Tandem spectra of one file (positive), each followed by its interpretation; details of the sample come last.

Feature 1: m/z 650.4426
57.070,1.00 (C4H9+)
89.060,0.22
109.101,0.04 (C8H13+)
125.154,0.03
133.087,0.12
158.987,0.04
165.906,0.03
195.138,0.16 (C12H19O2+)
283.174,0.17
401.210,0.04
418.214,0.05
419.224,0.18 (C27H31O4+)
445.239,0.30
446.243,0.05
457.273,0.05
473.269,0.06
475.284,0.25 (C31H39O4+ (loss of C9H21NO2))
476.290,0.04
503.282,0.22
529.335,0.05
559.343,0.85
560.345,0.15
615.403,0.17 (C40H55O5+ (loss of H2O + NH3))
Result: Ion C40H60NO6+, likely [M+NH4]+ of C40H56O6; structure open. A better scan would help confirm this. It comes off at 5.9 min.

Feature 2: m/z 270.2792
55.055,0.01 (C4H7+)
57.070,0.03 (C4H9+)
60.045,0.05 (C2H6NO+)
69.070,0.02 (C5H9+)
70.065,0.02 (C4H8N+)
71.086,0.02 (C5H11+ (loss of C12H25NO))
83.086,0.02 (C6H11+ (loss of C11H25NO))
84.081,0.03 (C5H10N+ (loss of C12H26O))
112.111,0.02 (C7H14N+ (loss of C10H22O))
140.004,0.01
225.112,0.02
270.279,1.00 (C17H36NO+ (precursor))
Result: Ion C17H36NO+, likely [M+H]+ of C17H35NO; structure open. It comes off at 5.9 min.

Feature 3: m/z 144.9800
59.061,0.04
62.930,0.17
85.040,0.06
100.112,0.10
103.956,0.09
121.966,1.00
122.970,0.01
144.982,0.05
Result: Likely inorganic or metal-containing ion. A better scan would help confirm this. It comes off at 5.9 min.

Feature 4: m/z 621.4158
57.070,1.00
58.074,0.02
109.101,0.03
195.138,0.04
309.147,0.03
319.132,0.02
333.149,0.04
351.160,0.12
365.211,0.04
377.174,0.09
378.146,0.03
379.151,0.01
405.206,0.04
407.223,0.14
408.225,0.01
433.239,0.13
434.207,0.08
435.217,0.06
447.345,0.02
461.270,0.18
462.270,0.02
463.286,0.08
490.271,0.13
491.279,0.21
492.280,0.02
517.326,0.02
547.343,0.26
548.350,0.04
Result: Ranked ion formulas (unconfirmed): C39H57O6+, score 0.59. Top candidate: [M+H]+ of C39H56O6. Assuming C39H57O6+: fragments: 547.343 C35H47O5+, 491.279 C31H39O5+, 463.286 C30H39O4+, 461.270 C30H37O4+, 435.217 C27H31O5+, 433.239 C28H33O4+, 407.223 C26H31O4+, 377.174 C24H25O4+, 365.211 C24H29O3+, 351.160 C22H23O4+, 195.138 C12H19O2+, 57.070 C4H9+. It comes off at 5.9 min.

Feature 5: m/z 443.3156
57.070,0.50 (C4H9+)
80.948,0.02
111.081,0.05 (C7H11O+)
167.107,0.05 (C10H15O2+)
171.045,0.02
207.175,0.03
219.066,0.02
227.107,0.03
228.115,0.03
229.123,0.08 (C15H17O2+)
239.106,0.02
257.118,0.28 (C16H17O3+ (loss of C12H26O))
275.128,0.19 (C16H19O4+ (loss of C12H24))
285.184,0.10 (C19H25O2+ (loss of C9H18O2))
295.169,0.03
297.149,0.06
312.171,0.13 (C20H24O3+•)
313.179,1.00 (C20H25O3+ (loss of C8H18O))
314.182,0.10
331.191,0.19 (C20H27O4+ (loss of C8H16))
341.249,0.06 (C23H33O2+ (loss of C5H10O2))
369.242,0.49 (C24H33O3+ (loss of C4H10O))
370.246,0.07
387.253,0.19 (C24H35O4+ (loss of C4H8))
424.321,0.07
425.319,0.17
426.321,0.02
443.316,0.49 (C28H43O4+ (precursor))
Result: Best ion formula, uncertain: C28H43O4+. It comes off at 6.0 min.
Ranked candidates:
- CC1=CC2C(CC(CO)=CC3C4C(C)(C)C4(OCC(C)C)C(OCC(C)C)C(C)C23O)C1=O as [M+H-H2O]+: 10%
- CC(C)(C)Oc1cc(O)c(-c2c(O)cc(OC(C)(C)C)cc2C(C)(C)C)c(C(C)(C)C)c1 as [M+H]+: 5%
- not listed: 85%

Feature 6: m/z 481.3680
57.070,0.21 (C4H9+)
107.049,0.03
135.044,0.07 (C8H7O2+)
135.081,0.40 (C9H11O+)
136.084,0.02
163.076,0.17 (C10H11O2+)
163.112,0.02
177.091,0.02
177.128,0.02
191.107,0.01
191.143,0.12 (C13H19O+)
233.154,0.13 (C15H21O2+)
234.157,0.01
239.107,0.02
257.117,0.31 (C16H17O3+)
258.121,0.02
313.179,0.22 (C20H25O3+ (loss of C12H24))
314.183,0.02
369.243,1.00 (C24H33O3+ (loss of C8H16))
370.246,0.12
395.295,0.03
425.306,0.58 (C28H41O3+ (loss of C4H8))
426.309,0.09
Result: Best ion formula, uncertain: C32H49O3+. It comes off at 6.0 min.

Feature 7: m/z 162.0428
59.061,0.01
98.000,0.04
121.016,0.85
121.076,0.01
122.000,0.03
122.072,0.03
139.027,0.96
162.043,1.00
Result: Likely calcium adduct ion: CaC2H10N4O2+. It comes off at 6.0 min.

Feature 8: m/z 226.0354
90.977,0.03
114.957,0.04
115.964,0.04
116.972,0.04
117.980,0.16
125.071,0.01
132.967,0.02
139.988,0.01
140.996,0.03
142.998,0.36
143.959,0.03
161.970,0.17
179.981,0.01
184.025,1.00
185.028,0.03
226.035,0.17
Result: Likely inorganic or metal-containing ion. A better scan would help confirm this. It comes off at 6.0 min.

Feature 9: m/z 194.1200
58.066,0.18 (C3H8N+ (loss of C8H8O2))
59.050,0.01
70.065,0.01
89.060,0.07
107.049,0.02
124.087,0.01
126.066,0.04
126.864,0.01
133.086,0.01
134.071,0.01
135.044,0.51 (C8H7O2+ (loss of C3H9N))
135.066,0.01
135.091,0.07
135.116,0.03 (C10H15+ (loss of CHNO2))
136.049,0.02
136.087,0.05
148.087,0.01
150.103,0.01
151.086,0.02
152.082,0.04
152.118,0.02
153.077,0.01
161.030,0.01
166.098,0.01
176.082,0.02
177.077,0.01
194.117,1.00 (C11H16NO2+ (precursor))
Result: Ion C11H16NO2+, likely [M+H]+ of C11H15NO2; structure open. It comes off at 6.0 min.

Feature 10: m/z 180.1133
73.029,0.04
80.948,0.05
81.070,0.05 (C6H9+ (loss of C3H5N3O))
82.029,0.07 (C4H4NO+ (loss of C5H10N2))
93.070,0.05 (C7H9+ (loss of C2H5N3O))
98.061,0.11 (C5H8NO+ (loss of C4H6N2))
108.039,0.05
111.093,0.06 (C6H11N2+ (loss of C3H3NO))
116.972,0.45
120.894,0.05
121.076,0.29 (C7H9N2+ (loss of C2H5NO))
122.071,0.04 (C6H8N3+ (loss of C3H6O))
126.067,0.23 (C5H8N3O+ (loss of C4H6))
135.092,0.06 (C8H11N2+ (loss of CH3NO))
136.087,0.07 (C7H10N3+ (loss of C2H4O))
137.108,0.07 (C8H13N2+ (loss of HNCO))
138.067,0.08 (C6H8N3O+ (loss of C3H6))
138.103,0.32 (C7H12N3+ (loss of C2H2O))
139.027,0.09
139.087,0.17 (C7H11N2O+ (loss of C2H3N))
139.097,0.09
139.988,0.19
140.069,0.05
162.068,0.06
162.103,0.10 (C9H12N3+ (loss of H2O))
163.087,0.20 (C9H11N2O+ (loss of NH3))
164.082,0.33 (C8H10N3O+ (loss of CH4))
180.113,1.00 (C9H14N3O+ (precursor))
Result: Best ion formula, uncertain: C9H14N3O+. It comes off at 6.0 min.

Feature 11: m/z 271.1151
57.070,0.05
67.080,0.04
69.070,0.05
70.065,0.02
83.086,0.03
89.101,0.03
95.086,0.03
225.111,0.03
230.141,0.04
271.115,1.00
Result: Likely inorganic or metal-containing ion. A better scan would help confirm this. It comes off at 6.0 min.

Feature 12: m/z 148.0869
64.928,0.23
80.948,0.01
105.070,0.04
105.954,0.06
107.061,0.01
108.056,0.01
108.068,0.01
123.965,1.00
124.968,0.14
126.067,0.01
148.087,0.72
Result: Best ion formula, uncertain: C8H10N3+. A better scan would help confirm this. Much of the strong signal is not assigned to this ion. It comes off at 6.0 min.

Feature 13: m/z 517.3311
57.070,1.00 (C4H9+)
109.101,0.03
119.086,0.02
133.102,0.02
149.133,0.02
166.189,0.02
167.143,0.03
175.112,0.02
177.128,0.14 (C12H17O+)
183.139,0.12 (C11H19O2+)
190.902,0.02
195.138,0.03
242.156,0.02
303.137,0.02
321.150,0.03
375.194,0.03
377.212,0.03
395.295,0.13 (C27H39O2+ (loss of C7H6O2))
396.298,0.07
404.199,0.02
431.259,0.22 (C29H35O3+ (loss of C5H10O))
432.261,0.03
460.259,0.02
461.270,0.03
481.368,0.12
482.373,0.08
483.571,0.02
Result: Best ion formula, uncertain: C34H45O4+. It comes off at 6.0 min.

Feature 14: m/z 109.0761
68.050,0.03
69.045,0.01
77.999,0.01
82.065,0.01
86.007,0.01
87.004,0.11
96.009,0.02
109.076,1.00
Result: Ion C6H9N2+, likely [M+H]+ of C6H8N2; structure open. It comes off at 6.0 min.

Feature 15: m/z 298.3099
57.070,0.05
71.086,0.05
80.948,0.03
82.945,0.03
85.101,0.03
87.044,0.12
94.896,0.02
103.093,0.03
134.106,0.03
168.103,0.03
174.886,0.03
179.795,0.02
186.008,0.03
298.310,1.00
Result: Best ion formula, uncertain: C19H40NO+. It comes off at 6.0 min.

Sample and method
Source given for the study: environmental samples
Instrument: Q Exactive
Study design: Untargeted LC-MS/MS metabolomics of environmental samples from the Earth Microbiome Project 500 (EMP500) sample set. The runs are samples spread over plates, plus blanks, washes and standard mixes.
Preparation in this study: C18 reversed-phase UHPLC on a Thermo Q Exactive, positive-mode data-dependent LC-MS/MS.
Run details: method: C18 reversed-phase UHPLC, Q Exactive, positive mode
Data set: EMP 500 Metabolomics
